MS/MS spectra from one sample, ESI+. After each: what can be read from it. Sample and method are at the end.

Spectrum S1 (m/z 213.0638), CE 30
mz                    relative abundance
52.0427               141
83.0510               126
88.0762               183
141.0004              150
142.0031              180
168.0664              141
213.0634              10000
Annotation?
Composition C10H10N2NaO2+; not identified further. Another ion of the same compound would help confirm this. Observed at 1.4 min.

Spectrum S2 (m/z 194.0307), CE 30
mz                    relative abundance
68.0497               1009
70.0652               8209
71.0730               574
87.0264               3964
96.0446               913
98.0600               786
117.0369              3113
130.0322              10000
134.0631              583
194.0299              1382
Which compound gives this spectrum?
Fragment formulas: 130.0322 C5H8NOS+, 117.0369 C5H9OS+, 96.0446 C5H6NO+, 87.0264 C4H7S+, 70.0652 C4H8N+, 68.0497 C4H6N+. Ion formula probably C6H12NO2S2+. Confidence 0.57. The spectrum may be mixed. Observed at 1.5 min.
Ranked candidates for C6H11NO2S2 [M+H]+: C[S+]([O-])C=CCCNC(=O)S (in silico) 14% | none of these 86%

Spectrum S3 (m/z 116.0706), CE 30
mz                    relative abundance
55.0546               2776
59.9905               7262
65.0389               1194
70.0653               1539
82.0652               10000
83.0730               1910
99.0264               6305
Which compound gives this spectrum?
Main product ions: 70.0653 C4H8N+, 55.0546 C4H7+. Composition C5H10NO2+; not identified further. The spectrum may be mixed. Observed at 1.5 min.

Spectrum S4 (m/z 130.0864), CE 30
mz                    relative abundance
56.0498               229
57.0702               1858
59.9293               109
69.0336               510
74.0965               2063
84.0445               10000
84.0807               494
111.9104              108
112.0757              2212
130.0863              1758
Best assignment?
Assigned ions: 112.0757 C6H10NO+, 84.0445 C4H6NO+, 74.0965 C4H12N+, 57.0702 C4H9+. C6H12NO2+; most likely C6H11NO2 as [M+H]+. No structure assigned. Confidence 0.86. The spectrum may be mixed. Observed at 1.5 min.

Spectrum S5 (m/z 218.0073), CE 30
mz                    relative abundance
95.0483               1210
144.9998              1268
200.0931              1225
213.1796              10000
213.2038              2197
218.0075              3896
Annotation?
Composition C6H13KNOS2+; not identified further. Another ion of the same compound would help confirm this. Observed at 1.5 min.

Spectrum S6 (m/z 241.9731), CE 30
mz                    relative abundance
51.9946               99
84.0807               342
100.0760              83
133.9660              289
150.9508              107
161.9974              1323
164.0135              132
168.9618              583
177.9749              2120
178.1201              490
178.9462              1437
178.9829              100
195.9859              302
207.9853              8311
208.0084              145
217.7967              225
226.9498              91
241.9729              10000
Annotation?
Likely inorganic or metal-containing ion. Confidence 0.80. Observed at 1.5 min.

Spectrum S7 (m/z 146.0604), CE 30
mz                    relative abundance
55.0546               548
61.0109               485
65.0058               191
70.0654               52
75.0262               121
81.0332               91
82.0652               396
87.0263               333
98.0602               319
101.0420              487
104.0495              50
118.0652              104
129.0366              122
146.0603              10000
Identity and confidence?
Assigned ions: 118.0652 C8H8N+, 104.0495 C7H6N+, 81.0332 C5H5O+. Ion formula probably C9H8NO+. The spectrum may be mixed. Observed at 1.5 min.

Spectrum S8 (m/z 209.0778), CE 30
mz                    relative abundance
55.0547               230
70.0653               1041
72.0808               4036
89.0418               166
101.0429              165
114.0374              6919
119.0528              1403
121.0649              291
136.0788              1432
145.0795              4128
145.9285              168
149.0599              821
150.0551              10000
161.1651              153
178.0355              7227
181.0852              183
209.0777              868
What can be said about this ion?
C7H17N2OS2+; most likely C7H16N2OS2 as [M+H]+. No structure assigned. Confidence 0.93. Observed at 1.5 min.

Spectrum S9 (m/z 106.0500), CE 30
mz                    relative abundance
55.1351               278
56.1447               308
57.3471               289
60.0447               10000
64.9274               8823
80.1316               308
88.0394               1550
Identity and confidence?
C3H8NO3+; most likely C3H7NO3 as [M+H]+. No structure assigned. Class: Carboxylic acids and derivatives. Confidence 0.97. Observed at 1.5 min.
Ranked candidates for C3H7NO3 [M+H]+: SERINE, NC(CO)C(=O)O 40% | none of these 60%

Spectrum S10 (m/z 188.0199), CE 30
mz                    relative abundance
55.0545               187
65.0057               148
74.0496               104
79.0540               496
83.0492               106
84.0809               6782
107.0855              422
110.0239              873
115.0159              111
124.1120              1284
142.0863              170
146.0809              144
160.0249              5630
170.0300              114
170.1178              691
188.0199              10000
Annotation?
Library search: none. Tentative formulas, best first: C7H10NOS2+ (score 0.73, explains 56%). Top candidate: [M+H]+ of C7H9NOS2. Mass differences fit CO to 160.0249. Observed at 1.5 min.

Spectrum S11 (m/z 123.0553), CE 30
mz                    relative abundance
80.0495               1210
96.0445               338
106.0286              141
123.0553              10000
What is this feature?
Assigned ions: 106.0286 C6H4NO+, 96.0445 C5H6NO+, 80.0495 C5H6N+. Likely Nicotinamide, NC(=O)c1cccnc1 or a close isomer (C6H6N2O, [M+H]+). Class: Pyridines and derivatives. Confidence 0.71. Observed at 1.5 min.
Ranked candidates for C6H6N2O [M+H]+: Nicotinamide, NC(=O)c1cccnc1 44% | none of these 56%

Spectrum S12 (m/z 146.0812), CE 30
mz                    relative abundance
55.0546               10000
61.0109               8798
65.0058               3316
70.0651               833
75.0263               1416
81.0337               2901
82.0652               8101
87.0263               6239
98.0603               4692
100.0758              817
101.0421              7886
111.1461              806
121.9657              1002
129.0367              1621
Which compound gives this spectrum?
[M+H]+ of C6H11NO3; a weak lead is N-Isobutyrylglycine, CC(C)C(=O)NCC(=O)O or something close to it. The spectrum may be mixed. Observed at 1.5 min.

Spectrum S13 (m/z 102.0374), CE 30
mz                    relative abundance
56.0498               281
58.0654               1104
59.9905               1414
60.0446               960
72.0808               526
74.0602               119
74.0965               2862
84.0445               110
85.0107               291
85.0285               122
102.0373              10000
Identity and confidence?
C4H8NS+; most likely C4H7NS as [M+H]+. No structure assigned. The spectrum may be mixed. Observed at 1.5 min.

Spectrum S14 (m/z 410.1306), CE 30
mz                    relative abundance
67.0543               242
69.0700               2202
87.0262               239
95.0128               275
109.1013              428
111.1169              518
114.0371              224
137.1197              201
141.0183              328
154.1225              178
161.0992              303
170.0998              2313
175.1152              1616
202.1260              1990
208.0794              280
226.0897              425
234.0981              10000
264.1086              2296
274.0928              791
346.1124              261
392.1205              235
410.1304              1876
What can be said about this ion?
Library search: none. Tentative formulas, best first: C16H28NO7S2+ (score 0.16, explains 100%). Mass differences fit C6H8O6 to 234.0981. Fragments with one fitting formula: 111.1169 C8H15+, 69.0700 C5H9+. Observed at 1.5 min.

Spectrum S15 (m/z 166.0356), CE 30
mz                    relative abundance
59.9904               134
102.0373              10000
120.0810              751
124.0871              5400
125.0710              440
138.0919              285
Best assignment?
Ion formula probably C5H12NOS2+. Confidence 0.57. Observed at 1.5 min.
Ranked candidates for C5H11NOS2 [M+H]+: 4-methylsulfinylbutanethioamide, CS(=O)CCCC(N)=S 19% | N-[3-[(R)-methylsulfinyl]propyl]methanethioamide, CS(=O)CCCNC=S 4% | CCCNC(=S)[S+](C)[O-] (in silico) 3% | none of these 74%

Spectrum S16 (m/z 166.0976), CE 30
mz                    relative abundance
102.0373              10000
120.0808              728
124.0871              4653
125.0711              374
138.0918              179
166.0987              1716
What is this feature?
C8H12N3O+; most likely C8H11N3O as [M+H]+. No structure assigned. Some main peaks are unassigned, so the spectrum may be mixed. The spectrum may be mixed. Observed at 1.6 min.

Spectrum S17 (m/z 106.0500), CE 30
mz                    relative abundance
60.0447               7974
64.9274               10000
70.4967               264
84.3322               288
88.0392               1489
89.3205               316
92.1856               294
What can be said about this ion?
Main product ions: 88.0392 C3H6NO2+, 60.0447 C2H6NO+. C3H8NO3+; most likely C3H7NO3 as [M+H]+. No structure assigned. Some main peaks are unassigned, so the spectrum may be mixed. Observed at 1.6 min.

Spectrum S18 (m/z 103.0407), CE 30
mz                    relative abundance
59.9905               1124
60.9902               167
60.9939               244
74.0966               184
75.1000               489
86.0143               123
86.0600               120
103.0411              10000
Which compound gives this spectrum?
Composition C4H8NS+; not identified further. The selected precursor is its M+1 isotope peak. The spectrum may be mixed. Observed at 1.6 min.

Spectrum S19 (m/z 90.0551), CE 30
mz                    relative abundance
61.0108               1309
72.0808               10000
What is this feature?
Composition C3H8NO2+; not identified further. A better scan would help confirm this. Some main peaks are unassigned, so the spectrum may be mixed. Observed at 1.6 min.

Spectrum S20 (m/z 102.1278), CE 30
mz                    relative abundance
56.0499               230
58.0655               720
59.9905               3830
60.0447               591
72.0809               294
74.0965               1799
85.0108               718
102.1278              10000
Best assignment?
Composition C6H16N+; not identified further. The spectrum may be mixed. Observed at 1.6 min.

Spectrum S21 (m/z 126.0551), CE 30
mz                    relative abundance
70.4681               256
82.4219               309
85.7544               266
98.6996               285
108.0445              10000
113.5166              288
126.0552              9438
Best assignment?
Composition C6H8NO2+; not identified further. A better scan would help confirm this. Confidence 0.95. Observed at 1.6 min.

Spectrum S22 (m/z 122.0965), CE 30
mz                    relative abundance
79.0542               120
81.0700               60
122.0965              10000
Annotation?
Composition C8H12N+; not identified further. A better scan would help confirm this. Confidence 0.98. The spectrum may be mixed. Observed at 1.6 min.

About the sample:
Organism or sample type: Arabidopsis thaliana
Acquired on: Thermo Q Exactive HF hybrid Orbitrap
Method: HILIC amide, positive mode
Material: plant tissue
Project: Arabidopsis Nit1 knockout metabolomics
